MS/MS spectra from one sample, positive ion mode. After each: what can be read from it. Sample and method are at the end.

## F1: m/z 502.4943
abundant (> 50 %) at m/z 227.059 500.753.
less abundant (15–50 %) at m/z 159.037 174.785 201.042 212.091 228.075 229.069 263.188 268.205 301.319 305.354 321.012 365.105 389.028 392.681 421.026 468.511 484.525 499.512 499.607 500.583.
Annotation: Tentative composition C32H65NNaO+. Another ion of the same compound would help confirm this. Elutes at 727 s.

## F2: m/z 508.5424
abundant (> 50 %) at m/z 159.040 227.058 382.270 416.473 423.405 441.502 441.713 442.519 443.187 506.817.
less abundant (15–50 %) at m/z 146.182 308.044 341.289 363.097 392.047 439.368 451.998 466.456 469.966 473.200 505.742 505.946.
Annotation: Tentative composition C34H70NO+. A better scan would help confirm this. Elutes at 728 s.

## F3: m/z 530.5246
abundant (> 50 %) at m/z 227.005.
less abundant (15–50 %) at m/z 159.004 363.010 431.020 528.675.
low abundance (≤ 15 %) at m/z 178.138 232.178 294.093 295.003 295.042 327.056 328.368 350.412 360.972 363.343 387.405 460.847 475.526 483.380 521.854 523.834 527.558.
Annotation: Tentative composition C34H69NNaO+. Another ion of the same compound would help confirm this. Elutes at 731 s.

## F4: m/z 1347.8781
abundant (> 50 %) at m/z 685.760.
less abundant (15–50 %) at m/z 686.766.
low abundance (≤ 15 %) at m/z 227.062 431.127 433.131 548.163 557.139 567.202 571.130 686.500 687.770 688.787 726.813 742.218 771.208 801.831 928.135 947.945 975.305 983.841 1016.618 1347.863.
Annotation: Tentative composition C84H126NaO8P2+. Another ion of the same compound would help confirm this. Some main peaks are unassigned, so the spectrum may be mixed. Elutes at 725 s.

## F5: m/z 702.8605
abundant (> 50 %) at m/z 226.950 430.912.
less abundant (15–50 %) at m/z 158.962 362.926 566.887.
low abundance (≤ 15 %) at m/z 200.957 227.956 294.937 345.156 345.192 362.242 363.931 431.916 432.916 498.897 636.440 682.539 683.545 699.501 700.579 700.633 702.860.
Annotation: Probably not a sample metabolite as such: salt cluster ion, C10H6O16F6Na9+. Elutes at 713 s.

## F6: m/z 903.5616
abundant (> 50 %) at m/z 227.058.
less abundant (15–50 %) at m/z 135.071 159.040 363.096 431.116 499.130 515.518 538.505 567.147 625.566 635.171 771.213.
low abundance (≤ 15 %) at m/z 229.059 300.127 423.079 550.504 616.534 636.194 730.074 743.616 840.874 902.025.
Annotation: Ion C55H75N4O7+, likely [M+H]+ of C55H74N4O7; structure open. A better scan would help confirm this. Elutes at 735 s.
Chance of each structure for C55H74N4O7 [M+H]+: C=Cc1c(C)c2cc3nc(c4c5nc(cc6[nH]c(cc1[nH]2)c(C)c6CC)C(C)=C5C(=O)OC4(O)C(=O)OC)C(CCC(=O)OCC=C(C)CCCC(C)CCCC(C)CCCC(C)C)C3C (0.09); CCC1=C(C)C2=NC1=CC1=C(C)C3=C(O)C(O)(C(=O)OC)C(=C4NC(=CC5=NC(=C2)C(C(C)=O)=C5C)C(C)C4CCC(=O)OCC=C(C)CCCC(C)CCCC(C)CCCC(C)C)C3=N1 (0.03); not listed (0.88)
Annotated peaks: 159.040 = C5H7N2O4+; 499.130 = C26H19N4O7+; 538.505 = C36H64N3+

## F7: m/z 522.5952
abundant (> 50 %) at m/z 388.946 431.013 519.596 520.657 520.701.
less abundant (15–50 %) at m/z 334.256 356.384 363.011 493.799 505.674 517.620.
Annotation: Tentative composition C36H76N+. A better scan would help confirm this. Elutes at 732 s.

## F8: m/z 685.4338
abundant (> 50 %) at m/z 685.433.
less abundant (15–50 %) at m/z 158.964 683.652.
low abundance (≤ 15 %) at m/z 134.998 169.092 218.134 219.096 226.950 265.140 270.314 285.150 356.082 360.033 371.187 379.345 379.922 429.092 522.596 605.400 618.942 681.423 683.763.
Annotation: The ion is C42H63NaO4P+. Another ion of the same compound would help confirm this. Elutes at 714 s.

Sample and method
Source: Cyanobacteria
MS platform: maXis
Preparation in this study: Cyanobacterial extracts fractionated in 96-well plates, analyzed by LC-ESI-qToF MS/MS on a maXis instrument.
Method: LC-ESI-qToF MS/MS, maXis
Data set: Cyanobacteria
